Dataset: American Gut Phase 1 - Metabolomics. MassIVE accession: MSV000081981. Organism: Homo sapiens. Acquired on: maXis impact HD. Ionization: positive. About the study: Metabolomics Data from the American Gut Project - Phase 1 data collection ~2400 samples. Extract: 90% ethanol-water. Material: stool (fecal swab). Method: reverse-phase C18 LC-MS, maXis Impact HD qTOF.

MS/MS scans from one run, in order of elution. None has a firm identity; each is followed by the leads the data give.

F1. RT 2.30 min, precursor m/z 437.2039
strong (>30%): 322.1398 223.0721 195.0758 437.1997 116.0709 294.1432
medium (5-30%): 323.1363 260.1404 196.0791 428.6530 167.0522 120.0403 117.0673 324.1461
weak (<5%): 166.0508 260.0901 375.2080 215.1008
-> Best ion formula, uncertain: C20H29N4O7+. (p = 0.51).
Fragment ions: m/z 116.0709 C5H10NO2+; m/z 195.0758 C9H11N2O3+; m/z 223.0721 C10H11N2O4+; m/z 294.1432 C14H20N3O4+ loss of C6H9NO3; m/z 322.1398 C15H20N3O5+ loss of C5H9NO2

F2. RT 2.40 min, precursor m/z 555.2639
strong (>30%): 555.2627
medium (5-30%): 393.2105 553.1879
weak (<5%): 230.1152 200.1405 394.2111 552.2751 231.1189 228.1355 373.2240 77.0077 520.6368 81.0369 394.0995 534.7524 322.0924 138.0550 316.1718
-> Best ion formula, uncertain: C22H44NaO14+. This ion alone may not settle the call. (p = 0.59)

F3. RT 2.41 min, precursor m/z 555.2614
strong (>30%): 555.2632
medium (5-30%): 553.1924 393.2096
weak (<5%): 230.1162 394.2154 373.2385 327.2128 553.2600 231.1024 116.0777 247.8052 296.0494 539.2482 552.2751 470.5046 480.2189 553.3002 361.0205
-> Best ion formula, uncertain: C22H44NaO14+. This ion alone may not settle the call.

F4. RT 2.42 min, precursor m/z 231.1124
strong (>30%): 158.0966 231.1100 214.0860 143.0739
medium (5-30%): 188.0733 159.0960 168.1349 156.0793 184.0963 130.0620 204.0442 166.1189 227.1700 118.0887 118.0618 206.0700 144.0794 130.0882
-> Neutral losses: NH3 to 214.0860, C2H5NO2 to 156.0793. By mass alone: 158.0966 C11H12N+.

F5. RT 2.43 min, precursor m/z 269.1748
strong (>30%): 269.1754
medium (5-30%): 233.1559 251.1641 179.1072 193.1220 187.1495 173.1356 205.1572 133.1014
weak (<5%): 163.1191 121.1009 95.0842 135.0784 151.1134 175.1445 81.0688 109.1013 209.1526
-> Likely formula C15H24O4 ([M+H]+, ion C15H25O4+).

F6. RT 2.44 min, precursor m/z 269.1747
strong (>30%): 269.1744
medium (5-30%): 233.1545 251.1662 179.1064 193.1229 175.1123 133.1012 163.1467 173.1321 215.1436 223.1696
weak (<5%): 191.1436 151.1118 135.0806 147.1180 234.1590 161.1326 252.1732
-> Likely formula C15H24O4 ([M+H]+, ion C15H25O4+). (p = 0.84).
Ranked candidates for C15H24O4 [M+H]+: Deoxydihydro-artemisinin, CC1CCC2C(C)C(O)OC3OC4(C)CCC1C32O4: 10%; CC1CCC2C(C)COC3OC4(C)CCC1C32OO4: 3%; not listed: 87%
Fragment ions: m/z 133.1012 C10H13+ loss of C5H12O4; m/z 135.0806 C9H11O+ loss of C6H14O3; m/z 151.1118 C10H15O+ loss of C5H10O3; m/z 161.1326 C12H17+ loss of C3H8O4; m/z 173.1321 C13H17+ loss of C2H8O4; m/z 175.1123 C12H15O+ loss of C3H10O3; m/z 179.1064 C11H15O2+ loss of C4H10O2; m/z 191.1436 C13H19O+ loss of C2H6O3; m/z 193.1229 C12H17O2+ loss of C3H8O2; m/z 215.1436 C15H19O+ loss of 3 H2O; m/z 223.1696 C14H23O2+ loss of CH2O2; m/z 233.1545 C15H21O2+ loss of 2 H2O; m/z 269.1744 C15H25O4+ precursor

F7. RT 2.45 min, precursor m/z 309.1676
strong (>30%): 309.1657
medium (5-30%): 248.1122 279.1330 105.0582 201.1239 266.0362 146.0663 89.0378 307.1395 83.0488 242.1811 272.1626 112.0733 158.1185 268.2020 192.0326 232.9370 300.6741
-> Best ion formula, uncertain: C12H25N2O7+. The call may need more than this one scan.

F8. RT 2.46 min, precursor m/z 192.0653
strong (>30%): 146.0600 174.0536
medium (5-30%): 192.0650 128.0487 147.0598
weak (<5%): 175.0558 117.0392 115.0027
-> Likely (2-oxo-2,3-dihydro-1H-indol-3-yl)acetic acid, O=C(O)CC1C(O)=Nc2ccccc21 (C10H9NO3, [M+H]+). (p = 0.77).
Ranked candidates for C10H9NO3 [M+H]+: (2-oxo-2,3-dihydro-1H-indol-3-yl)acetic acid, O=C(O)CC1C(O)=Nc2ccccc21: 77%; 4-hydroxy-1,2-dihydroquinoline-2-carboxylic acid, O=C(O)C1C=C(O)c2ccccc2N1: 3%; not listed: 20%
Fragment ions: m/z 128.0487 C9H6N+ loss of CH2O2 + H2O; m/z 146.0600 C9H8NO+ loss of CH2O2; m/z 174.0536 C10H8NO2+ loss of H2O; m/z 192.0650 C10H10NO3+ precursor

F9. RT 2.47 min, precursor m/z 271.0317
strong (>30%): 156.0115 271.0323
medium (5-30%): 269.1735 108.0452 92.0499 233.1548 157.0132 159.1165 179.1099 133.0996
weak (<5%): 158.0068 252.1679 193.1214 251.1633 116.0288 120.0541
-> sulfamethizole, Cc1nnc(NS(=O)(=O)c2ccc(N)cc2)s1; C9H10N4O2S2, [M+H]+. No standard was run. This scan alone may not settle the call. (p = 0.92).
Ranked candidates for C9H10N4O2S2 [M+H]+: sulfamethizole, Cc1nnc(NS(=O)(=O)c2ccc(N)cc2)s1: 92%; not listed: 8%
Fragment ions: m/z 92.0499 C6H6N+ loss of C3H5N3O2S2; m/z 108.0452 C6H6NO+ loss of C3H5N3OS2; m/z 156.0115 C6H6NO2S+ loss of C3H5N3S; m/z 271.0323 C9H11N4O2S2+ precursor

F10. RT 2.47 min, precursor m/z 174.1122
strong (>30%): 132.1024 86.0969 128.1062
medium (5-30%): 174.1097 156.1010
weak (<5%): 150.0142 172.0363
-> Tentatively N-acetyl-l-leucine, CC(=O)NC(CC(C)C)C(=O)O or a related isomer (C8H15NO3, [M+H]+). (p = 0.62).
Ranked candidates for C8H15NO3 [M+H]+: N-acetyl-l-leucine, CC(=O)NC(CC(C)C)C(=O)O: 62%; N-Acetyl-allo-isoleucine, CCC(C)C(NC(C)=O)C(=O)O: 6%; N-acetyl-d-norleucine, CCCCC(NC(C)=O)C(=O)O: 6%; not listed: 26%
Fragment ions: m/z 86.0969 C5H12N+ loss of C3H4O3; m/z 128.1062 C7H14NO+ loss of CH2O2; m/z 132.1024 C6H14NO2+ loss of C2H2O; m/z 156.1010 C8H14NO2+ loss of H2O

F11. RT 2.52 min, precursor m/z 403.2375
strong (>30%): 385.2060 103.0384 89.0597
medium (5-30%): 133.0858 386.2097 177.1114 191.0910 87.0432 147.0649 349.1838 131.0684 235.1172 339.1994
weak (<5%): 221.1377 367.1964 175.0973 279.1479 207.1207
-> Probably not a sample metabolite as such: magnesium adduct ion, MgC14H36N4O6Na+. (p = 0.73)

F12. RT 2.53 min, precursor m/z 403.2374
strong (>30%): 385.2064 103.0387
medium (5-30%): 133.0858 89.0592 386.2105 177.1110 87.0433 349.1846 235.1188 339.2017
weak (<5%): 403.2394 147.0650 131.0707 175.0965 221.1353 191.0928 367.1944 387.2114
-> Probably not a sample metabolite as such: magnesium adduct ion, MgC14H36N4O6Na+. (p = 0.73)

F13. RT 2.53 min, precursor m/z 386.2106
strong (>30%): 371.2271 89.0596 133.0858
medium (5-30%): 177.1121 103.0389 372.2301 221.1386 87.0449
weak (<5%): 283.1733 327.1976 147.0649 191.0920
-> Probably not a sample metabolite as such: magnesium adduct ion, MgC13H34N2O9+. (p = 0.74)

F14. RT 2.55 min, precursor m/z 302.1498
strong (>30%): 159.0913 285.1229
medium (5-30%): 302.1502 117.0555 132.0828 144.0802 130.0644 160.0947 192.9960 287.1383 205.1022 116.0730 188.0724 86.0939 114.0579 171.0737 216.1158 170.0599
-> Tentatively trp-pro, NC(Cc1c[nH]c2ccccc12)C(=O)N1CCCC1C(=O)O or a related isomer (C16H19N3O3, [M+H]+). (p = 0.58).
Ranked candidates for C16H19N3O3 [M+H]+: trp-pro, NC(Cc1c[nH]c2ccccc12)C(=O)N1CCCC1C(=O)O: 43%; NC(Cc1cc2ccccc2[nH]1)C(=O)N1CCCC1C(=O)O: 6%; not listed: 51%
Fragment ions: m/z 130.0644 C9H8N+ loss of C7H12N2O3; m/z 144.0802 C10H10N+ loss of C6H10N2O3; m/z 159.0913 C10H11N2+ loss of C6H9NO3; m/z 170.0599 C11H8NO+ loss of C5H12N2O2; m/z 285.1229 C16H17N2O3+ loss of NH3; m/z 302.1502 C16H20N3O3+ precursor

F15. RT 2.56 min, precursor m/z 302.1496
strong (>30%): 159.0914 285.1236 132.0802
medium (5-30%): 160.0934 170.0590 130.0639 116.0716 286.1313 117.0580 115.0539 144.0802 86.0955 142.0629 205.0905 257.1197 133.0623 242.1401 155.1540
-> Likely trp-pro, NC(Cc1c[nH]c2ccccc12)C(=O)N1CCCC1C(=O)O or a close isomer (C16H19N3O3, [M+H]+). Likely class: Carboxylic acids and derivatives. (p = 0.75).
Ranked candidates for C16H19N3O3 [M+H]+: trp-pro, NC(Cc1c[nH]c2ccccc12)C(=O)N1CCCC1C(=O)O: 43%; NC(Cc1cc2ccccc2[nH]1)C(=O)N1CCCC1C(=O)O: 3%; not listed: 54%
Fragment ions: m/z 86.0955 C5H12N+; m/z 115.0539 C9H7+ loss of C7H13N3O3; m/z 117.0580 C8H7N+•; m/z 130.0639 C9H8N+ loss of C7H12N2O3; m/z 132.0802 C9H10N+ loss of C7H10N2O3; m/z 144.0802 C10H10N+ loss of C6H10N2O3; m/z 159.0914 C10H11N2+ loss of C6H9NO3; m/z 170.0590 C11H8NO+ loss of C5H12N2O2; m/z 285.1236 C16H17N2O3+ loss of NH3; m/z 286.1313 C16H18N2O3+•
